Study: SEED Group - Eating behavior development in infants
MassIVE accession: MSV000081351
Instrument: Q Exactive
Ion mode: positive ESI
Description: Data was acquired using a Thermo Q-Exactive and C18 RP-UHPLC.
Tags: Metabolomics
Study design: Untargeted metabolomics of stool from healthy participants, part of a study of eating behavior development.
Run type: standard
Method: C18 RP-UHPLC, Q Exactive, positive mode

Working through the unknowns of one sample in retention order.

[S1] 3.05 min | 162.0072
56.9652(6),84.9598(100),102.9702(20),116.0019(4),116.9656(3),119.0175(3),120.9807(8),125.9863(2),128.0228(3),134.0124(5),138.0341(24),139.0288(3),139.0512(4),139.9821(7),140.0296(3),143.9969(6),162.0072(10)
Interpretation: Likely metal adduct ion. Confidence 0.64.

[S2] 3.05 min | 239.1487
84.9597(19),89.0597(100) [C4H9O2+],102.9703(2),107.0703(3),133.0858(36) [C6H13O3+],151.0961(3),177.1123(3),188.9553(2),195.1227(4),198.0006(11),206.9662(2),216.0114(9),216.9503(12),234.9615(15),239.1476(5) [precursor]
Interpretation: [M+H]+ of C10H22O6, probably pentaethylene glycol, OCCOCCOCCOCCOCCO. Likely class: Organooxygen compounds. Confidence 0.87.
Structure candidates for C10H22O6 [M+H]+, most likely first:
pentaethylene glycol, OCCOCCOCCOCCOCCO 87%
something else 13%

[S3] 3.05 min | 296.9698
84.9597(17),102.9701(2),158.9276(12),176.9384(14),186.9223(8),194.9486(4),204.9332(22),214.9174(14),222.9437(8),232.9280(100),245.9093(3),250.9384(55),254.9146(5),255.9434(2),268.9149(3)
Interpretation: Likely inorganic or metal-containing ion. Confidence 0.80.

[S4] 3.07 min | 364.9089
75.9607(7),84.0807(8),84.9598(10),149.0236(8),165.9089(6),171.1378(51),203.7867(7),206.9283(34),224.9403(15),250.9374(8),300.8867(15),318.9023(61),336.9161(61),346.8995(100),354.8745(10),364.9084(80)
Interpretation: Likely inorganic or metal-containing ion. Confidence 0.80.

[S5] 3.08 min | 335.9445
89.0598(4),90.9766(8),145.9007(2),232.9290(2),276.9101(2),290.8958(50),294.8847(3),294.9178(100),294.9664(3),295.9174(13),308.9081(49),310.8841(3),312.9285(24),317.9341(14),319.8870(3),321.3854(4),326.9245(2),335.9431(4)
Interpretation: Likely inorganic or metal-containing ion. Confidence 0.80.

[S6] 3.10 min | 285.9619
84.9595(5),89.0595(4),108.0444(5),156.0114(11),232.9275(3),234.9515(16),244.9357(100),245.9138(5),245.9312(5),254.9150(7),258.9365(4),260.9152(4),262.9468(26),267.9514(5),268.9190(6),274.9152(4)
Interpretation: Likely inorganic or metal-containing ion. Confidence 0.80.

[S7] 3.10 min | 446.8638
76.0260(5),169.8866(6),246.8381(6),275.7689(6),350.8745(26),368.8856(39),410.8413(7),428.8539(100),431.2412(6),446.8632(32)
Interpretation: Likely inorganic or metal-containing ion. Confidence 0.80.

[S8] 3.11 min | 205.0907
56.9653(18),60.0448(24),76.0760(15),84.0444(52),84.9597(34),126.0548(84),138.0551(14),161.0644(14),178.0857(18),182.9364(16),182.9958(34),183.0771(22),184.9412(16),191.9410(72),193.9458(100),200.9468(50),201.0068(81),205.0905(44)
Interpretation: Not annotated.

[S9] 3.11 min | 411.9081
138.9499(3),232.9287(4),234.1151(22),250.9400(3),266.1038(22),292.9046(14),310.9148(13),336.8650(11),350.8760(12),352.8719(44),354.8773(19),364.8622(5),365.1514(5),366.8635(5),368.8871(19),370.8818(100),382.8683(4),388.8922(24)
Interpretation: Likely inorganic or metal-containing ion. Confidence 0.80.

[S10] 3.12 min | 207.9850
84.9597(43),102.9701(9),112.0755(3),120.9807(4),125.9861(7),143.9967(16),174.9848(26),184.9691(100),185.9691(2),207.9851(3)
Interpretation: Likely inorganic or metal-containing ion. Confidence 0.80.

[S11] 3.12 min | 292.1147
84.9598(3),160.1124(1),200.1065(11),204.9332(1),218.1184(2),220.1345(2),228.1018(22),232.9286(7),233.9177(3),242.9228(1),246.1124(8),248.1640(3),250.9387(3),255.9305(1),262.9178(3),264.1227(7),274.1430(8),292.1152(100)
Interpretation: Best ion formula, uncertain: C10H18N3O7+. Possibly formed in the source.

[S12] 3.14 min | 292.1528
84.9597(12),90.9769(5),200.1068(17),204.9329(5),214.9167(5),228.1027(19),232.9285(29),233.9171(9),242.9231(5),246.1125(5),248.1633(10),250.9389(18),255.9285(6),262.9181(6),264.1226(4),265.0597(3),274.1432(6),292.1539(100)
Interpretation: Best ion formula, uncertain: C16H22NO4+. This scan alone may not settle the call.

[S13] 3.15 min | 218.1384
84.9596(18),149.0122(8),162.9201(4),172.9531(9),176.0709(4),180.9312(8),182.9362(4),190.0847(7),191.9414(13),194.9434(9),199.9967(6),200.1278(100) [C10H18NO3+ (loss of H2O)],200.1634(7),200.9252(4),200.9463(7),201.1307(5),208.9259(5),218.1379(12) [precursor]
Interpretation: Best ion formula, uncertain: C10H20NO4+. Confidence 0.86.

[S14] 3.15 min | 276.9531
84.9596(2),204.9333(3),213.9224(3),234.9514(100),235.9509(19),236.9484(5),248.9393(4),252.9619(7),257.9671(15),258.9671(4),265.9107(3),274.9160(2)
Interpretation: Likely inorganic or metal-containing ion. Confidence 0.80.

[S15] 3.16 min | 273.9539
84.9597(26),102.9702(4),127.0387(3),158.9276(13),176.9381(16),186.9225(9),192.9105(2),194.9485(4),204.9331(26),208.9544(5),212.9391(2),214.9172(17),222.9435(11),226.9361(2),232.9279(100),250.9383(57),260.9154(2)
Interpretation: Likely inorganic or metal-containing ion. Confidence 0.80.

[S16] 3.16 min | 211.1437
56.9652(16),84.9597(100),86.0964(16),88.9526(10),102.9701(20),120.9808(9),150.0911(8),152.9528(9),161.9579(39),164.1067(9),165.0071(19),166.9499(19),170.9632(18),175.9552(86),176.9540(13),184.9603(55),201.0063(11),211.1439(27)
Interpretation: Best ion formula, uncertain: C11H19N2O2+. Another ion of the same compound would help confirm this. Much of the strong signal is not assigned to this ion.

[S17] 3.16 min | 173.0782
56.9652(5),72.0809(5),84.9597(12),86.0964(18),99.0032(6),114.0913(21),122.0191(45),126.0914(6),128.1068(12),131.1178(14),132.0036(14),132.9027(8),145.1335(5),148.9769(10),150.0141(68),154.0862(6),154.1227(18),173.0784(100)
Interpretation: Unassigned.

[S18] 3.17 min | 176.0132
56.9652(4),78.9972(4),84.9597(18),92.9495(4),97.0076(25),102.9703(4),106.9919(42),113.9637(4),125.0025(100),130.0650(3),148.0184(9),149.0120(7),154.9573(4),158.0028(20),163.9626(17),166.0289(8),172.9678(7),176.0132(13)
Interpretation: Reads as calcium adduct ion (CaC6H6N3O+). Confidence 0.83.

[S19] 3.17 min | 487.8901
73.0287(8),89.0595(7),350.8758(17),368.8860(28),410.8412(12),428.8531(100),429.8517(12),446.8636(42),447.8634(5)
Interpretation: Likely inorganic or metal-containing ion. Confidence 0.80.

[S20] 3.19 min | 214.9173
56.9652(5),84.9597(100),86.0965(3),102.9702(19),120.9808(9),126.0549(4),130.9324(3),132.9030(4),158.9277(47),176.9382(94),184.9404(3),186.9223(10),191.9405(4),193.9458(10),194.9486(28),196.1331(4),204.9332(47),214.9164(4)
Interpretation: Likely inorganic or metal-containing ion. Confidence 0.80.

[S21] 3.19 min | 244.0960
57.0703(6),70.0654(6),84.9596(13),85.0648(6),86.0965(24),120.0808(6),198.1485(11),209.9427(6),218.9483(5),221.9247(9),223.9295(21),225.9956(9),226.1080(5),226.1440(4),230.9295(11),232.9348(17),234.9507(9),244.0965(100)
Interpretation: Small ions: 120.0808 C8H10N+, 86.0965 C5H12N+, 85.0648 C5H9O+, 70.0654 C4H8N+, 57.0703 C4H9+.

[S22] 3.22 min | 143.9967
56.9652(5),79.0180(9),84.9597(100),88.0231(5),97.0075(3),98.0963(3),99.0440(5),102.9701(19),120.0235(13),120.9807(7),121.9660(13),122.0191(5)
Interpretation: Likely inorganic or metal-containing ion. Confidence 0.80.

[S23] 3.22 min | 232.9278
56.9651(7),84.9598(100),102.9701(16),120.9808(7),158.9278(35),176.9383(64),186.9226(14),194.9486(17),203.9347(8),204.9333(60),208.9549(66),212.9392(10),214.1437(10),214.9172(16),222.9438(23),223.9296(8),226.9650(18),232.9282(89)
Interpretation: Likely inorganic or metal-containing ion. Confidence 0.80.

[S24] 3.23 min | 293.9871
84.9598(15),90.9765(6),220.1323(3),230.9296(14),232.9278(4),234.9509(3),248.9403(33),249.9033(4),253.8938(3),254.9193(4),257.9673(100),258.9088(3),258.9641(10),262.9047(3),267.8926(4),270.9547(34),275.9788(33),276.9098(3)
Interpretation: Likely inorganic or metal-containing ion. Confidence 0.80.

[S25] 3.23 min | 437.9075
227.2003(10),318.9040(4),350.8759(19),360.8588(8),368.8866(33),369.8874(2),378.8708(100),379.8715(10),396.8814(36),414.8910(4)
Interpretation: Likely inorganic or metal-containing ion. Confidence 0.80.
